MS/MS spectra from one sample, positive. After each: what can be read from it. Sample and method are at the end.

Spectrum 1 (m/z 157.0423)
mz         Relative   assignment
157.0424   1.000      precursor
114.0240   0.580
86.0054    0.125      C3H4NS+ loss of C3H5NO
142.0191   0.075
113.0162   0.061      C4H5N2S+ loss of C2H4O
129.0114   0.053      C4H5N2OS+ loss of C2H4
109.0393   0.035      C5H5N2O+ loss of CH4S
99.0002    0.030      C3H3N2S+ loss of C3H6O
116.0201   0.029
115.0263   0.028
87.0136    0.027
72.9982    0.023
84.9978    0.022
129.0479   0.022
127.0319   0.020
Annotation?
C6H9N2OS+; most likely C6H8N2OS as [M+H]+. No structure assigned. Estimated probability 0.83. Retention 2.4 min.

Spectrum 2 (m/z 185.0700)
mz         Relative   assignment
185.0704   1.000      precursor
157.0749   0.237      C10H9N2+ loss of CO
97.9686    0.070
156.0677   0.069
167.0595   0.065      C11H7N2+ loss of H2O
141.9577   0.046
158.0783   0.042
Identity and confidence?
[M+H]+ of C11H8N2O; a weak lead is Fuberidazole, c1coc(-c2nc3ccccc3[nH]2)c1 or something close to it. Estimated probability 0.55. Retention 3.1 min.
Structure candidates for C11H8N2O [M+H]+, most likely first: Fuberidazole, c1coc(-c2nc3ccccc3[nH]2)c1 48%; 5H-pyrido[4,3-b]indol-8-ol, Oc1ccc2[nH]c3ccncc3c2c1 14%; something else 38%

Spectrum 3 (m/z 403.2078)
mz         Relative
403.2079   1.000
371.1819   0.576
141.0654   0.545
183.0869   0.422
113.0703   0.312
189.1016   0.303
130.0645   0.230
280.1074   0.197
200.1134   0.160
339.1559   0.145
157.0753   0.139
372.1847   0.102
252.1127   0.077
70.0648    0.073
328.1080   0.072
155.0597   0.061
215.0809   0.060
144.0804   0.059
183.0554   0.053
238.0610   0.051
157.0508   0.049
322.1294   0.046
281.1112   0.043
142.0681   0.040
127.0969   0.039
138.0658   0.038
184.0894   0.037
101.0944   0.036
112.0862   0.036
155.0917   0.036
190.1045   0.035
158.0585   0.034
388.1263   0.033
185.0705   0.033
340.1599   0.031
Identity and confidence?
Mass differences fit CH4O to 371.1819. Low-mass fragments fit 144.0804 C10H10N+, 130.0645 C9H8N+, 70.0648 C4H8N+. No confident formula. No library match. Retention 4.5 min.

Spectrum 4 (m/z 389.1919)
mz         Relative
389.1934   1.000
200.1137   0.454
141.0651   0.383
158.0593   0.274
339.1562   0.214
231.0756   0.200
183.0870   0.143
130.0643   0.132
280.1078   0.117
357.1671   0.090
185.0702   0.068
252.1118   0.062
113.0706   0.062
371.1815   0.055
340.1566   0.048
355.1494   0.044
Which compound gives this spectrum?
Mass differences fit H2O to 371.1815, CH4O to 357.1671. Low-mass fragments fit 113.0706 C5H9N2O+. Formula candidates: C18H25N6O4+, score 0.30. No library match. Retention 4.6 min.

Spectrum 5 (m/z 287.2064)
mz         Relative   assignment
287.2072   1.000      precursor
285.1916   0.199
95.0850    0.116      C7H11+
158.0921   0.106      C6H12N3O2+
116.0699   0.082      C5H10NO2+
70.0648    0.079      C4H8N+
112.0865   0.076      C5H10N3+
175.1183   0.073      C6H15N4O2+
270.1811   0.067      C13H24N3O3+ loss of NH3
115.0860   0.050      C5H11N2O+
228.1576   0.048
Best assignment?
C13H27N4O3+; most likely C13H26N4O3 as [M+H]+. No structure assigned. Likely class: Carboxylic acids and derivatives. Estimated probability 0.77. Retention 4.9 min.

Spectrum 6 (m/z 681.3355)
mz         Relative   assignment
341.1716   1.000
342.1743   0.188
324.1451   0.101      C17H18N5O2+
282.1232   0.098      C16H16N3O2+
What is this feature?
C34H41N12O4+; most likely C17H20N6O2 as [2M+H]+. No structure assigned. This ion alone may not settle the call. Estimated probability 0.88. Retention 4.9 min.

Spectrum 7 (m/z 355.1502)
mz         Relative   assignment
355.1514   1.000      precursor
296.1031   0.501      C16H14N3O3+ loss of CH5N3
268.0720   0.285      C14H10N3O3+ loss of C3H9N3
268.1081   0.273      C15H14N3O2+ loss of C2H5N3O
297.1060   0.094
240.0773   0.075      C13H10N3O2+
240.1134   0.067      C14H14N3O+
171.0552   0.065      C10H7N2O+
212.1183   0.046      C13H14N3+
269.1110   0.046
269.0741   0.044
223.0863   0.037      C14H11N2O+
98.0598    0.034      C5H8NO+
338.1242   0.030      C17H16N5O3+ loss of NH3
143.0606   0.029      C9H7N2+
224.1175   0.028      C14H14N3+
250.0982   0.025      C15H12N3O+
212.0811   0.020      C12H10N3O+
146.0594   0.018
197.0706   0.016
What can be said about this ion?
C17H19N6O3+; most likely C17H18N6O3 as [M+H]+. No structure assigned. Estimated probability 0.90. Retention 5.1 min.

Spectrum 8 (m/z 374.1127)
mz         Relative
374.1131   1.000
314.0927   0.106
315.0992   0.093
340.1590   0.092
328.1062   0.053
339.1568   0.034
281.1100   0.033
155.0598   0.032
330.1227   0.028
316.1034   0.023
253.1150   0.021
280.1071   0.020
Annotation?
Mass differences fit CO2 to 330.1227, CH2O2 to 328.1062, C2H4O2 to 314.0927. No confident formula. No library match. Retention 5.2 min.

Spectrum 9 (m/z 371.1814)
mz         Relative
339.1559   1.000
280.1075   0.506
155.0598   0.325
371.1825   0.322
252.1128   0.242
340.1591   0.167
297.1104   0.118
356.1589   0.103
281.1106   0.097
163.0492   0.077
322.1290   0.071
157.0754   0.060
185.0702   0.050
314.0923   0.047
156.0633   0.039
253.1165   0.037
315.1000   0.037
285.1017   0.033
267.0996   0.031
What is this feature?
Mass differences fit CH4O to 339.1559. Low-mass fragments fit 157.0754 C10H9N2+. No confident formula. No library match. Retention 5.2 min.

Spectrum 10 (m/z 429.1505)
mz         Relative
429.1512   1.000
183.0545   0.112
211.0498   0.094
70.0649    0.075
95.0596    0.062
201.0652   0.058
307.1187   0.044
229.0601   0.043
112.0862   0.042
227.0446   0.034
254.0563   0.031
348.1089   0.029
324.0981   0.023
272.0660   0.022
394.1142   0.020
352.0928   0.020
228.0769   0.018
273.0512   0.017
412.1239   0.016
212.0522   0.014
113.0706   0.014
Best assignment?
Mass differences fit NH3 to 412.1239, H2O + NH3 to 394.1142. Low-mass fragments fit 113.0706 C5H9N2O+, 70.0649 C4H8N+. Formula candidates: C19H21N6O6+, score 0.12. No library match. Retention 5.2 min.

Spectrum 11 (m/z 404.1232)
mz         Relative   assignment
231.0758   1.000      C12H11N2O3+
174.0543   0.289      C10H8NO2+
185.0702   0.270      C11H9N2O+
404.1247   0.121      precursor
232.0789   0.106
148.0391   0.053      C8H6NO2+
146.0591   0.052      C9H8NO+
371.1474   0.050
402.1076   0.040
186.0735   0.039
120.0435   0.036
175.0567   0.035
Which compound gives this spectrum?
C22H18N3O5+; most likely C22H17N3O5 as [M+H]+. No structure assigned. Estimated probability 0.71. Retention 5.3 min.

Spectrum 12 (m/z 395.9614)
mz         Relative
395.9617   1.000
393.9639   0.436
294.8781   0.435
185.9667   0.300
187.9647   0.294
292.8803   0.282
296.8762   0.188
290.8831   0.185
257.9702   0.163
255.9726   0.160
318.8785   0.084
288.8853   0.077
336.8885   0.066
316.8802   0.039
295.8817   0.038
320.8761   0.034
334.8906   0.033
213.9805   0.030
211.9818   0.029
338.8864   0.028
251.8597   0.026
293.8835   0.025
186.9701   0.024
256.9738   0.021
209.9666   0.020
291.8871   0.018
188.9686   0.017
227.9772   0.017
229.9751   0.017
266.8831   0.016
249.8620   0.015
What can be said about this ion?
Reads as inorganic or metal-containing ion. Estimated probability 0.80. Retention 5.4 min.

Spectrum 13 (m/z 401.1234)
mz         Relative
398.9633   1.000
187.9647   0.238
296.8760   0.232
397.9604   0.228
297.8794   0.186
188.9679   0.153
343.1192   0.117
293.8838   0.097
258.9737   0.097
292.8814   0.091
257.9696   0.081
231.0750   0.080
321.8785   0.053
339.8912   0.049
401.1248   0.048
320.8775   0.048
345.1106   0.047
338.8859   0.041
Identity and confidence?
Composition C22H17N4O4+; not identified further. This ion alone may not settle the call. Some main peaks are unassigned, so the spectrum may be mixed. Retention 5.4 min.

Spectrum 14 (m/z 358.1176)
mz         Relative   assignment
358.1183   1.000      precursor
314.0930   0.231      C19H12N3O2+ loss of C2H4O
299.1057   0.144
185.0702   0.067      C11H9N2O+
Which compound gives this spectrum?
Composition C21H16N3O3+; not identified further. This scan alone may not settle the call. Estimated probability 0.94. Retention 5.7 min.

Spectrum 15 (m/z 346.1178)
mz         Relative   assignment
346.1179   1.000      precursor
331.0943   0.695
344.1028   0.529
298.0970   0.314      C19H12N3O+ loss of CH4O2
183.0546   0.269      C11H7N2O+
332.0981   0.142
201.0658   0.127      C11H9N2O2+
303.0995   0.098
301.0968   0.091      C19H13N2O2+ loss of CH3NO
314.0922   0.073      C19H12N3O2+ loss of CH4O
299.1007   0.072
330.0874   0.059      C19H12N3O3+ loss of CH4
184.0576   0.033
316.1084   0.032      C19H14N3O2+ loss of CH2O
271.0859   0.029      C18H11N2O+ loss of C2H5NO2
302.0977   0.026
315.0773   0.025
300.1088   0.024
297.0884   0.023
Best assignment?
C20H16N3O3+; most likely C20H15N3O3 as [M+H]+. No structure assigned. Estimated probability 0.82. Retention 5.8 min.

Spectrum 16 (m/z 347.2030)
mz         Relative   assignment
163.0721   1.000
239.1248   0.651
315.1778   0.198      C12H23N6O4+ loss of CH4O
331.0934   0.184
301.0964   0.182
177.0876   0.165
345.1052   0.149
299.1008   0.109
302.1006   0.068
240.1266   0.067
209.1143   0.064      C7H17N2O5+
164.0737   0.059
207.0982   0.049      C7H15N2O5+
303.1020   0.044
183.0543   0.038
332.0979   0.037
Identity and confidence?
Tentatively COCNc1nc(N(COC)COC)nc(N(COC)COC)n1 (C13H26N6O5, [M+H]+). Likely class: Triazines. Estimated probability 0.67. Retention 5.9 min.
Structure candidates for C13H26N6O5 [M+H]+, most likely first: COCNc1nc(N(COC)COC)nc(N(COC)COC)n1 67%; something else 33%

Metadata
Species: Hyrtios (sponge)
Setting: Solomon Islands
Material: frozen sponge tissue
Method: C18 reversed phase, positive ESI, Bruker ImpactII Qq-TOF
Extract: dichloromethane-methanol (1:1)
Title: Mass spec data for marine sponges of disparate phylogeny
